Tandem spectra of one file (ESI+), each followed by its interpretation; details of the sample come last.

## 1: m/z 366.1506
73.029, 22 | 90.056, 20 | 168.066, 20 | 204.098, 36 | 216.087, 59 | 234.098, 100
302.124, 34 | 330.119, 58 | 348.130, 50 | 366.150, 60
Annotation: Neutral losses: C6H10O5 to 204.098. Small ions: 90.056 C3H8NO2+, 73.029 C3H5O2+. Formula: undetermined. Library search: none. It comes off at 91 s.

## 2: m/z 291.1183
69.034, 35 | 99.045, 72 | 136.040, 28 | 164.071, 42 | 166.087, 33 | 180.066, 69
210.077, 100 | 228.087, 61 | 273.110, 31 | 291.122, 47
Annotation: Likely formula C11H18N2O7 ([M+H]+, ion C11H19N2O7+). Estimated probability 0.83. It comes off at 92 s.
Candidates, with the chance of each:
- Chrysopine, NC(=O)CCC1NCC2(OCC(O)C(O)C2O)OC1=O as [M+H]+: 42%
- NC(=O)CCC(NC(CCCC(=O)O)C(=O)O)C(=O)O as [M+H]+: 22%
- NC(=O)CCC1NCC(C(=O)C(O)C(O)CO)OC1=O as [M+H]+ (in silico): 3%
- NC(=O)CCC(NCC(=O)C(O)C(O)C(O)CO)C(=O)O as [M+H-H2O]+: 3%
- something else: 30%
Fragment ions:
- 291.122 precursor
- 273.110 C11H17N2O6+
- 228.087 C10H14NO5+
- 210.077 C10H12NO4+
- 180.066 C9H10NO3+
- 166.087 C9H12NO2+
- 164.071 C9H10NO2+
- 136.040 C7H6NO2+
- 99.045 C5H7O2+
- 69.034 C4H5O+

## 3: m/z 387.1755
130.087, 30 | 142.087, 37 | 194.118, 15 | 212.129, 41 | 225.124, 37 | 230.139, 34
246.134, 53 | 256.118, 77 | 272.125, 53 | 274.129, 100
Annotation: Neutral losses: C6H10O5 to 225.124. Small ions: 142.087 C7H12NO2+, 130.087 C6H12NO2+. Formula: undetermined. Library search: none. It comes off at 95 s.

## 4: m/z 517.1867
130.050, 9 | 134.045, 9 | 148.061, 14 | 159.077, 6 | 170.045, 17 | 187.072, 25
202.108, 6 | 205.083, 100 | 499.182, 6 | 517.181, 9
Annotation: Small ions: 159.077 C6H11N2O3+, 148.061 C5H10NO4+, 130.050 C5H8NO3+. Formula: undetermined. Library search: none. It comes off at 95 s.

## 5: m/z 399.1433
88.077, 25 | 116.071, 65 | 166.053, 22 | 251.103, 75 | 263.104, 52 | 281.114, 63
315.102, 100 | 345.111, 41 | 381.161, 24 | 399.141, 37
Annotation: Small ions: 116.071 C5H10NO2+, 88.077 C4H10NO+. Formula: undetermined. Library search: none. It comes off at 96 s.

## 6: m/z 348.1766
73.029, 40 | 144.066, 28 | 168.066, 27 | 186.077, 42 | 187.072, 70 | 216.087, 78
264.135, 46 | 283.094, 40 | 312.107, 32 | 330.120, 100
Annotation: Small ions: 168.066 C8H10NO3+, 144.066 C6H10NO3+, 73.029 C3H5O2+. Formula: undetermined. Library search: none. It comes off at 96 s.

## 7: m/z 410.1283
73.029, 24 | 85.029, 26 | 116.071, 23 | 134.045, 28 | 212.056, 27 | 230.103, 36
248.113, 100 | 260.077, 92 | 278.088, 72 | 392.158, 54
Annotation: Best ion formula, uncertain: C15H24NO12+. Estimated probability 0.82. It comes off at 96 s.
Fragment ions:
- 278.088 C10H16NO8+
- 260.077 C10H14NO7+
- 248.113 C10H18NO6+
- 230.103 C10H16NO5+
- 212.056 C9H10NO5+
- 134.045 C4H8NO4+
- 116.071 C5H10NO2+
- 85.029 C4H5O2+
- 73.029 C3H5O2+

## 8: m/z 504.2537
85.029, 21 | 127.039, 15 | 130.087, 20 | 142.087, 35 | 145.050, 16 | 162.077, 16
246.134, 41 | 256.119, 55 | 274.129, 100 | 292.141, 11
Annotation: Small ions: 162.077 C6H12NO4+, 145.050 C6H9O4+, 142.087 C7H12NO2+, 130.087 C6H12NO2+, 127.039 C6H7O3+, 85.029 C4H5O2+. Formula: undetermined. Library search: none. It comes off at 97 s.

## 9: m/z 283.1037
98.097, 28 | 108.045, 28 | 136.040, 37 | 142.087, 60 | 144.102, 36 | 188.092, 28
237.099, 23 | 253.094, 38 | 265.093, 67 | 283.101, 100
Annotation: Neutral losses: CH2O to 253.094, CH2O2 to 237.099. Small ions: 144.102 C7H14NO2+, 142.087 C7H12NO2+, 108.045 C6H6NO+, 98.097 C6H12N+. Formula: undetermined. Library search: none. It comes off at 98 s.

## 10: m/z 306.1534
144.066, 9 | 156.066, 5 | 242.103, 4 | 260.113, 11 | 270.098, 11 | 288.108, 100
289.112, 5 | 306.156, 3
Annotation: Neutral losses: C2H6O to 260.113. Small ions: 144.066 C6H10NO3+. Formula: undetermined. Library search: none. It comes off at 99 s.

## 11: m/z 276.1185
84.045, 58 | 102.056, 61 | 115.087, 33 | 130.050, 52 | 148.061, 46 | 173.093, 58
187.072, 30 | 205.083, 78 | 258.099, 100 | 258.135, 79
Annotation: Small ions: 173.093 C7H13N2O3+, 148.061 C5H10NO4+, 130.050 C5H8NO3+, 115.087 C5H11N2O+, 102.056 C4H8NO2+, 84.045 C4H6NO+. Commonly read as 84.045 (glutamate or glutamine fragment), though other structures fit. Formula: undetermined. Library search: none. It comes off at 100 s.

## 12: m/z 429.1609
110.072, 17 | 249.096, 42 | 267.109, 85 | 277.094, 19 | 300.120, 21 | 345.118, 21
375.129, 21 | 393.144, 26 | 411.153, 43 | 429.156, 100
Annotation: Neutral losses: H2O to 411.153, C5H7NO3 to 300.120, C6H10O5 to 267.109. Candidate ion formulas, none certain: C17H25N4O9+ (score 0.56, explains 94%). Top candidate: [M+H]+ of C17H24N4O9. Assuming C17H25N4O9+: fragments: 411.153 C17H23N4O8+, 300.120 C12H18N3O6+, 277.094 C12H13N4O4+, 110.072 C5H8N3+. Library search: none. It comes off at 100 s.

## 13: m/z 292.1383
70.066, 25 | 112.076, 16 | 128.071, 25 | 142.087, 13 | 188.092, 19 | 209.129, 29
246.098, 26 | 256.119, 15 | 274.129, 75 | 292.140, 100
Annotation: Best ion formula, uncertain: C12H22NO7+. Estimated probability 0.74. It comes off at 100 s.
Fragment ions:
- 292.140 precursor
- 274.129 C12H20NO6+
- 256.119 C12H18NO5+
- 246.098 C10H16NO6+
- 188.092 C8H14NO4+
- 142.087 C7H12NO2+
- 128.071 C6H10NO2+
- 112.076 C6H10NO+
- 70.066 C4H8N+

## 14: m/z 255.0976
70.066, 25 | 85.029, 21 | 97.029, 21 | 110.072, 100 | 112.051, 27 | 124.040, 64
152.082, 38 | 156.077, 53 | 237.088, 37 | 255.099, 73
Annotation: Best ion formula, uncertain: C11H15N2O5+. Estimated probability 0.57. It comes off at 102 s.
Fragment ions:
- 255.099 precursor
- 237.088 C11H13N2O4+
- 124.040 C6H6NO2+
- 97.029 C5H5O2+
- 85.029 C4H5O2+
- 70.066 C4H8N+

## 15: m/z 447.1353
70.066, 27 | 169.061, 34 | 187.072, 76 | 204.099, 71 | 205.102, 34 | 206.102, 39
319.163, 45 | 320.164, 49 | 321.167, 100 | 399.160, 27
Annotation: Small ions: 169.061 C7H9N2O3+, 70.066 C4H8N+. Commonly read as 70.066 (proline immonium), though other structures fit. Formula: undetermined. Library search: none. It comes off at 103 s.

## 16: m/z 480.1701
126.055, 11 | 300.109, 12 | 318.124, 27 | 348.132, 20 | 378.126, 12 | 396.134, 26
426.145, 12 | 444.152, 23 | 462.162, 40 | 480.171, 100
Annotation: Neutral losses: H2O to 462.162, 2 H2O to 444.152, C6H12O6 to 300.109. Small ions: 126.055 C6H8NO2+. Formula: undetermined. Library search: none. It comes off at 103 s.

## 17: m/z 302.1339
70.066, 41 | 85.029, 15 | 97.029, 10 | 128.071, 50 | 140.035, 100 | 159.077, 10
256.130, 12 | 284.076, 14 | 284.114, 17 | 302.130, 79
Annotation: Neutral losses: CH2O2 to 256.130. Candidate ion formulas, none certain: C12H20N3O6+ (score 0.83, explains 85%). Top candidate: [M+H]+ of C12H19N3O6. Assuming C12H20N3O6+: main product ions: 256.130 C11H18N3O4+, 159.077 C6H11N2O3+, 140.035 C6H6NO3+, 128.071 C6H10NO2+, 97.029 C5H5O2+, 85.029 C4H5O2+, 70.066 C4H8N+. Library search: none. It comes off at 104 s.

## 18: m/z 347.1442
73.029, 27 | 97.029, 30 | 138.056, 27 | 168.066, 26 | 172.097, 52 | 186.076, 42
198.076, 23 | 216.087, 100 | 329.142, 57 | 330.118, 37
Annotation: Neutral losses: NH3 to 330.118. Small ions: 172.097 C8H14NO3+, 138.056 C7H8NO2+, 97.029 C5H5O2+, 73.029 C3H5O2+. Formula: undetermined. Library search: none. It comes off at 105 s.

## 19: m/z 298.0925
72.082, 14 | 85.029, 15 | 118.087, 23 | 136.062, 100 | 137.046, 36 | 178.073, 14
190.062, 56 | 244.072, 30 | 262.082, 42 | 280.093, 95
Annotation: Small ions: 137.046 C5H5N4O+, 136.062 C5H6N5+, 118.087 C5H12NO2+, 85.029 C4H5O2+, 72.082 C4H10N+. Commonly read as 136.062 (protonated adenine), though other structures fit. Formula: undetermined. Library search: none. It comes off at 105 s.

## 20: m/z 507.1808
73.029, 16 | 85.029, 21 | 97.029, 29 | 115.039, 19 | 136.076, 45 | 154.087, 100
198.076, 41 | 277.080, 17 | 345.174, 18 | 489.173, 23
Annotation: Neutral losses: H2O to 489.173. Small ions: 154.087 C8H12NO2+, 115.039 C5H7O3+, 97.029 C5H5O2+, 85.029 C4H5O2+, 73.029 C3H5O2+. Formula: undetermined. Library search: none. It comes off at 106 s.

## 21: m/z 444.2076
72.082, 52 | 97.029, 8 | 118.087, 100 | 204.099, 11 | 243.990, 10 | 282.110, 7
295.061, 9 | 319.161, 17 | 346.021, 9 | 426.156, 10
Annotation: Small ions: 118.087 C5H12NO2+, 97.029 C5H5O2+, 72.082 C4H10N+. Formula: undetermined. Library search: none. It comes off at 106 s.

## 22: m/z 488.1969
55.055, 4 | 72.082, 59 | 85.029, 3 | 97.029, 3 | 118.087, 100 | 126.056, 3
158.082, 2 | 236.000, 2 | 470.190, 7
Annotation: Small ions: 118.087 C5H12NO2+, 72.082 C4H10N+. Candidate ion formulas, none certain: C18H34NO14+ (score 0.89, explains 72%). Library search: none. It comes off at 106 s.

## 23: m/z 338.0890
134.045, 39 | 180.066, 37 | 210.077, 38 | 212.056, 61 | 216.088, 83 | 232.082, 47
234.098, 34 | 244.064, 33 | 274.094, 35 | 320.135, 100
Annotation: Formula: undetermined. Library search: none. It comes off at 108 s.

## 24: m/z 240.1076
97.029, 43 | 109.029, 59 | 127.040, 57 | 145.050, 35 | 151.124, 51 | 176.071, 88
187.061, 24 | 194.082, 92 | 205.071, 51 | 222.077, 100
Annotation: Ion formula C8H18NO7+; adduct and structure open. Estimated probability 1.00. It comes off at 108 s.
Fragment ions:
- 205.071 C8H13O6+
- 187.061 C8H11O5+
- 145.050 C6H9O4+
- 127.040 C6H7O3+
- 109.029 C6H5O2+
- 97.029 C5H5O2+

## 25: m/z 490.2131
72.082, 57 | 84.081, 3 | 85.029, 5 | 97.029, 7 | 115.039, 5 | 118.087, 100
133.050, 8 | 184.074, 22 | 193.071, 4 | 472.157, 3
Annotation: Candidate ion formulas, none certain: C18H36NO14+ (score 0.73, explains 65%). Assuming C18H36NO14+: peaks explained: 133.050 C5H9O4+, 115.039 C5H7O3+, 97.029 C5H5O2+, 85.029 C4H5O2+. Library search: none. It comes off at 108 s.

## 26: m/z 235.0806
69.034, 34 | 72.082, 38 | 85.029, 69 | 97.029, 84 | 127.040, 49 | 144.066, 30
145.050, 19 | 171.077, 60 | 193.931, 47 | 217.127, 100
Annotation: Small ions: 171.077 C7H11N2O3+, 145.050 C6H9O4+, 144.066 C6H10NO3+, 127.040 C6H7O3+, 97.029 C5H5O2+, 85.029 C4H5O2+, 72.082 C4H10N+, 69.034 C4H5O+. Formula: undetermined. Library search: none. It comes off at 109 s.

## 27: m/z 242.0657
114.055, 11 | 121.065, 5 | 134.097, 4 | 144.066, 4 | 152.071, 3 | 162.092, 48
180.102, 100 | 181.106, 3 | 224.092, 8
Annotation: Small ions: 114.055 C5H8NO2+. Formula: undetermined. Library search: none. It comes off at 111 s.

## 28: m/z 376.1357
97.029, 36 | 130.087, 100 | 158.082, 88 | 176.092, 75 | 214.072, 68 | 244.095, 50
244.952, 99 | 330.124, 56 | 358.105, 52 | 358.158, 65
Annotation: Neutral losses: C5H8O4 to 244.095. Small ions: 158.082 C7H12NO3+, 130.087 C6H12NO2+, 97.029 C5H5O2+. Formula: undetermined. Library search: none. It comes off at 115 s.

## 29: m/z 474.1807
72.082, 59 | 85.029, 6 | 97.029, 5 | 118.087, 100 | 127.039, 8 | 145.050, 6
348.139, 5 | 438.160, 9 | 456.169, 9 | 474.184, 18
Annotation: Small ions: 145.050 C6H9O4+, 127.039 C6H7O3+, 118.087 C5H12NO2+, 97.029 C5H5O2+, 85.029 C4H5O2+, 72.082 C4H10N+. Formula: undetermined. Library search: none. It comes off at 115 s.

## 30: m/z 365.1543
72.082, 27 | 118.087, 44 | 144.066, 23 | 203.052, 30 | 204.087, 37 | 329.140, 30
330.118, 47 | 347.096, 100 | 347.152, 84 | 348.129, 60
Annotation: Probably not a sample metabolite as such: calcium adduct ion, CaC14H31NO5S+. Estimated probability 0.52. It comes off at 119 s.

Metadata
Source given for the study: cereal vinegar sediment (food)
Mass spectrometer: Q Exactive HF-X
Preparation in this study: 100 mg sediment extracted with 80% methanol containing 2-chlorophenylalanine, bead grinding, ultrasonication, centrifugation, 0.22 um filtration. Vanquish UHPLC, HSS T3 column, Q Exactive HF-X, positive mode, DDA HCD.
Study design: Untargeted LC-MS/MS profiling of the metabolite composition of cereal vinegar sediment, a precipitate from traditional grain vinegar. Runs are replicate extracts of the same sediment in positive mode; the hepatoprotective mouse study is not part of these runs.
Method: positive mode, HSS T3, Q Exactive HF-X
Material: cereal vinegar sediment
Extract: 80% methanol
Project: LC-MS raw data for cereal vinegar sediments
